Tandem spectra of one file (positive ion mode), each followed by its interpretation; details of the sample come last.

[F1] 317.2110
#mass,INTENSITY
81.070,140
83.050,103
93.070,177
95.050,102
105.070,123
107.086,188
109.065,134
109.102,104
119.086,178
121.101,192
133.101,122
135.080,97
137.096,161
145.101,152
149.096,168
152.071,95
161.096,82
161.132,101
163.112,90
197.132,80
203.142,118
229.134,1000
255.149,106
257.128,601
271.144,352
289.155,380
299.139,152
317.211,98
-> Ion formula C20H29O3+; adduct and structure open. This scan alone may not settle the call. Some main peaks are unassigned, so the spectrum may be mixed. Retention 519 s.

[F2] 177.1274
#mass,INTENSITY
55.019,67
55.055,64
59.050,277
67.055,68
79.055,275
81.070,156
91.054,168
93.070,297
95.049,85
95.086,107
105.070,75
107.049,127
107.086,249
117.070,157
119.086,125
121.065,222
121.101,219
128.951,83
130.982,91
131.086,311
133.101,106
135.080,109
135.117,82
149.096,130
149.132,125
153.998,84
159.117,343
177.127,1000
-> Likely formula C12H16O ([M+H]+, ion C12H17O+). Confidence 0.80. Retention 431 s.
Peak formulas, by exact mass: 55.019: C3H3O+; 55.055: C4H7+; 59.050: C3H7O+; 67.055: C5H7+; 79.055: C6H7+; 81.070: C6H9+; 91.054: C7H7+; 93.070: C7H9+; 95.049: C6H7O+; 95.086: C7H11+; 105.070: C8H9+; 107.049: C7H7O+; 107.086: C8H11+; 117.070: C9H9+; 119.086: C9H11+; 121.065: C8H9O+; 121.101: C9H13+; 131.086: C10H11+; 133.101: C10H13+; 135.080: C9H11O+; 135.117: C10H15+; 149.096: C10H13O+; 149.132: C11H17+; 159.117: C12H15+; 177.127: C12H17O+ precursor

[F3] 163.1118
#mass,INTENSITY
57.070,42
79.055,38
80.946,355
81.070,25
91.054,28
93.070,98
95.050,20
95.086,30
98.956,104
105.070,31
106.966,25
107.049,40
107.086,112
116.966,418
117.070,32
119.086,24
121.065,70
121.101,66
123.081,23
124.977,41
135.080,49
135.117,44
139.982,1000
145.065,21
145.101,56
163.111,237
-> Best ion formula, uncertain: C11H15O+. Some main peaks are unassigned, so the spectrum may be mixed. Retention 458 s.

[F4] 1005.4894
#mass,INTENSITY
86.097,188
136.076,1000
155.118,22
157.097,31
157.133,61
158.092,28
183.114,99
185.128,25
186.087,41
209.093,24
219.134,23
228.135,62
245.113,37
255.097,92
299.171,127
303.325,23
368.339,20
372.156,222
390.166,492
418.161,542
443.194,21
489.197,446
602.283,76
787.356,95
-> Fragments with one fitting formula: 136.076 C8H10NO+, 86.097 C5H12N+. Often a marker: 136.076 (tyrosine immonium), 86.097 (leucine or isoleucine immonium); isomers are possible. No formula scored well. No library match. Retention 442 s.

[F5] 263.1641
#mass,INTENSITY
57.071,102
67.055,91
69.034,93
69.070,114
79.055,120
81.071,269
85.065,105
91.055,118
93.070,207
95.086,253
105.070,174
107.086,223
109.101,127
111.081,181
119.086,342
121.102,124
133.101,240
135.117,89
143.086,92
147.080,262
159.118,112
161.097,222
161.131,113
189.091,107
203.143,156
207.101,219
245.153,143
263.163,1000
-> Losses from the precursor: H2O to 245.153, C4H8 to 207.101, C2H4O2 to 203.143. Fragments with one fitting formula: 159.118 C12H15+, 143.086 C11H11+, 135.117 C10H15+, 121.102 C9H13+, 119.086 C9H11+, 111.081 C7H11O+, 109.101 C8H13+, 107.086 C8H11+, 105.070 C8H9+, 95.086 C7H11+, 93.070 C7H9+, 91.055 C7H7+, 85.065 C5H9O+, 79.055 C6H7+, 69.070 C5H9+, 67.055 C5H7+. Often a marker: 91.055 (benzyl or tropylium); isomers are possible. No formula scored well. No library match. Retention 520 s.

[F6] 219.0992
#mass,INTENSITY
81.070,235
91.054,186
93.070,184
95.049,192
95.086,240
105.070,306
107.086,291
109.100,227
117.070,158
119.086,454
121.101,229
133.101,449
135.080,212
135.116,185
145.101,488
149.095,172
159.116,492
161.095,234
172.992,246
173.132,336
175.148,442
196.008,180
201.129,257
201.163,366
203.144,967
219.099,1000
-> Ion formula C11H16NaO3+; adduct and structure open. Another ion of the same compound would help confirm this. Retention 440 s.

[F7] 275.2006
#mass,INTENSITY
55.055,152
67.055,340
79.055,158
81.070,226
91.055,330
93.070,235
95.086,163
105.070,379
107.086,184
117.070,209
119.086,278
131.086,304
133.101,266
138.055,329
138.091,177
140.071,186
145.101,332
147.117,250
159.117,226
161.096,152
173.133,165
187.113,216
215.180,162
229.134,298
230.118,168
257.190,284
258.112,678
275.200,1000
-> Ion formula C18H27O2+; adduct and structure open. Confidence 1.00. Retention 504 s.
Peak formulas, by exact mass: 55.055: C4H7+; 67.055: C5H7+; 79.055: C6H7+; 81.070: C6H9+; 91.055: C7H7+; 93.070: C7H9+; 95.086: C7H11+; 105.070: C8H9+; 107.086: C8H11+; 117.070: C9H9+; 119.086: C9H11+; 131.086: C10H11+; 133.101: C10H13+; 145.101: C11H13+; 147.117: C11H15+; 159.117: C12H15+; 161.096: C11H13O+; 173.133: C13H17+; 187.113: C13H15O+; 215.180: C16H23+; 275.200: C18H27O2+ precursor

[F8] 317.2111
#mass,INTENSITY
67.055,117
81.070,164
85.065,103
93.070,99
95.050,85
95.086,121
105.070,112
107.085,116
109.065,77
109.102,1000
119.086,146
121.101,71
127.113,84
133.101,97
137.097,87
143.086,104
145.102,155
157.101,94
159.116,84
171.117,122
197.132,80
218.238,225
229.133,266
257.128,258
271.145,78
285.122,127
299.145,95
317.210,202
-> Likely formula C20H28O3 ([M+H]+, ion C20H29O3+). Confidence 0.84. Retention 488 s.
Chance of each structure for C20H28O3 [M+H]+: 21% CC(C=C=C1C(C)(C)CC(O)CC1(C)O)=CC=CC(C)=CC=O; 9% hydroxyretinoate, CC(C=CC1=C(C)C(O)CCC1(C)C)=CC=CC(C)=CC(=O)O; 9% 5,6-epoxyretinoate, CC(C=CC12OC1(C)CCCC2(C)C)=CC=CC(C)=CC(=O)O; 3% CC(C=CC=C(C)C=CC(=O)C1(C)CC(O)CC1(C)C)=CC=O; 3% CC(C=CC=C(C)C=CC12OC1(C)CC(O)CC2(C)C)=CC=O (in silico); 55% none of these
Peak formulas, by exact mass: 67.055: C5H7+; 81.070: C6H9+; 85.065: C5H9O+; 93.070: C7H9+; 95.050: C6H7O+; 95.086: C7H11+; 105.070: C8H9+; 107.085: C8H11+; 109.065: C7H9O+; 109.102: C8H13+; 119.086: C9H11+; 121.101: C9H13+; 127.113: C8H15O+; 133.101: C10H13+; 137.097: C9H13O+; 143.086: C11H11+; 145.102: C11H13+; 157.101: C12H13+; 171.117: C13H15+; 197.132: C15H17+; 317.210: C20H29O3+ precursor

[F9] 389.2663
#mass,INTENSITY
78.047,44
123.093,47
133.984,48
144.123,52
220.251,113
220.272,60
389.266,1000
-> Best ion formula, uncertain: C22H38NaO4+. Another ion of the same compound would help confirm this. Retention 521 s.

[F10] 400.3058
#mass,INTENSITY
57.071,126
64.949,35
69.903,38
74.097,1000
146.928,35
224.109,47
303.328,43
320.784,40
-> Best ion formula, uncertain: C22H42NO5+. Confidence 0.75. Retention 488 s.
Peak formulas, by exact mass: 57.071: C4H9+; 74.097: C4H12N+

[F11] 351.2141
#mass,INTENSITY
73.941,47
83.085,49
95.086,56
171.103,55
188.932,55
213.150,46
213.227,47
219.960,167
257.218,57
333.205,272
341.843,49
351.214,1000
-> Best ion formula, uncertain: C18H32NaO5+. Another ion of the same compound would help confirm this. Confidence 0.70. Retention 439 s.
Peak formulas, by exact mass: 83.085: C6H11+; 95.086: C7H11+; 171.103: C9H15O3+; 213.150: C12H21O3+; 333.205: C18H30NaO4+; 351.214: C18H32NaO5+ precursor

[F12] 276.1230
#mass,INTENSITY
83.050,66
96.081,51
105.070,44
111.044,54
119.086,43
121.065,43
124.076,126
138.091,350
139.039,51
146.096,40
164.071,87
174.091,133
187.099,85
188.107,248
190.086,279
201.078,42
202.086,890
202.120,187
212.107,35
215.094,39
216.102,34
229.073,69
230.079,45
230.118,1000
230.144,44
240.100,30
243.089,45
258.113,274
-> Likely formula C15H17NO4 ([M+H]+, ion C15H18NO4+). Confidence 0.85. Retention 494 s.
Peak formulas, by exact mass: 83.050: C5H7O+; 96.081: C6H10N+; 105.070: C8H9+; 111.044: C6H7O2+; 119.086: C9H11+; 121.065: C8H9O+; 124.076: C7H10NO+; 138.091: C8H12NO+; 139.039: C7H7O3+; 146.096: C10H12N+; 164.071: C9H10NO2+; 174.091: C11H12NO+; 188.107: C12H14NO+; 190.086: C11H12NO2+; 202.086: C12H12NO2+; 230.118: C14H16NO2+; 258.113: C15H16NO3+

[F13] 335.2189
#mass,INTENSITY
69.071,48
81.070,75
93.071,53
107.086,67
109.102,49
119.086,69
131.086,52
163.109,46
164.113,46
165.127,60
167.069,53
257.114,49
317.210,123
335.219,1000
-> Likely formula C18H32O4 ([M+Na]+, ion C18H32NaO4+). Another ion of the same compound would help confirm this. Confidence 0.87. Retention 513 s.
Peak formulas, by exact mass: 69.071: C5H9+; 81.070: C6H9+; 93.071: C7H9+; 107.086: C8H11+; 109.102: C8H13+; 119.086: C9H11+; 131.086: C10H11+; 167.069: C7H12NaO3+; 317.210: C18H30NaO3+; 335.219: C18H32NaO4+ precursor

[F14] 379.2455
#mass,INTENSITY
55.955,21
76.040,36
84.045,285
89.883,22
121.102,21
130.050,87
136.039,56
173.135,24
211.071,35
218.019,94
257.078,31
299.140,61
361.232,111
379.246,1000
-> Best ion formula, uncertain: C20H36NaO5+. Another ion of the same compound would help confirm this. Retention 455 s.

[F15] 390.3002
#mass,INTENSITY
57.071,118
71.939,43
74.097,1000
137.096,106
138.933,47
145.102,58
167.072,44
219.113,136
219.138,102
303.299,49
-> Ion formula C24H40NO3+; adduct and structure open. Confidence 1.00. Retention 515 s.
Chance of each structure for C24H36O3 [M+NH4]+: 21% Nabilone, CCCCCCC(C)(C)c1cc(O)c2c(c1)OC(C)(C)C1CCC(=O)CC21; 79% none of these
Peak formulas, by exact mass: 57.071: C4H9+; 74.097: C4H12N+; 137.096: C9H13O+; 145.102: C11H13+; 167.072: C9H11O3+; 219.138: C14H19O2+

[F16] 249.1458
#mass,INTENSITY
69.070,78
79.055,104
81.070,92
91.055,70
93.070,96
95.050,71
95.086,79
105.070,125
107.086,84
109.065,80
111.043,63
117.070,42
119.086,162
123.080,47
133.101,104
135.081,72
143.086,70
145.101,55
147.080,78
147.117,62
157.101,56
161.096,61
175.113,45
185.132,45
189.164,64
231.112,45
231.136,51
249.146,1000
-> Best ion formula, uncertain: C13H22NaO3+. Another ion of the same compound would help confirm this. Confidence 0.72. Retention 462 s.
Peak formulas, by exact mass: 69.070: C5H9+; 79.055: C6H7+; 81.070: C6H9+; 91.055: C7H7+; 93.070: C7H9+; 95.050: C6H7O+; 95.086: C7H11+; 105.070: C8H9+; 107.086: C8H11+; 109.065: C7H9O+; 111.043: C6H7O2+; 117.070: C9H9+; 119.086: C9H11+; 123.080: C8H11O+; 133.101: C10H13+; 135.081: C9H11O+; 143.086: C11H11+; 145.101: C11H13+; 147.080: C10H11O+; 147.117: C11H15+; 157.101: C12H13+; 161.096: C11H13O+; 175.113: C12H15O+; 231.136: C13H20NaO2+; 249.146: C13H22NaO3+ precursor

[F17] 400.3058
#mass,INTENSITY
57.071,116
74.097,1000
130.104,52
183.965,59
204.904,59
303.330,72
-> Best ion formula, uncertain: C22H42NO5+. Confidence 0.75. Retention 443 s.
Peak formulas, by exact mass: 57.071: C4H9+; 74.097: C4H12N+

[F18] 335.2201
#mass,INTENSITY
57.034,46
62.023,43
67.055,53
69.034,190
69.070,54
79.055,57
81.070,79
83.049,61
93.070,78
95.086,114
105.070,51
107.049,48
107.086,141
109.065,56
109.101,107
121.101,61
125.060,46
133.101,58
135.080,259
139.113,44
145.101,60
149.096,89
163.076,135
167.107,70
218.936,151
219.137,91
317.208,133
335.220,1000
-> Fragments with one fitting formula: 167.107 C10H15O2+, 133.101 C10H13+, 125.060 C7H9O2+, 109.101 C8H13+, 109.065 C7H9O+, 107.086 C8H11+, 107.049 C7H7O+, 105.070 C8H9+, 95.086 C7H11+, 93.070 C7H9+, 83.049 C5H7O+, 81.070 C6H9+, 79.055 C6H7+, 69.070 C5H9+, 69.034 C4H5O+, 67.055 C5H7+, 57.034 C3H5O+. No formula scored well. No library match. Retention 476 s.

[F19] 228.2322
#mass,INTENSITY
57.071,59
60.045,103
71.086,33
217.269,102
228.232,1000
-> Likely formula C14H29NO ([M+H]+, ion C14H30NO+). Confidence 0.85. Retention 452 s.
Chance of each structure for C14H29NO [M+H]+: 36% Tetradecanamide, CCCCCCCCCCCCCC(N)=O; 64% none of these
Peak formulas, by exact mass: 57.071: C4H9+; 60.045: C2H6NO+; 71.086: C5H11+; 228.232: C14H30NO+ precursor

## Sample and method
Organism: Synechococcus sp. PCC 7502
Acquired on: Q Exactive HF
Preparation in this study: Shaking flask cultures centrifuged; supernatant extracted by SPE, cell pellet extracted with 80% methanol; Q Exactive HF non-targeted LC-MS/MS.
Run details: material: culture supernatant; setting: shaking flask culture; extract: solid phase extraction
Project: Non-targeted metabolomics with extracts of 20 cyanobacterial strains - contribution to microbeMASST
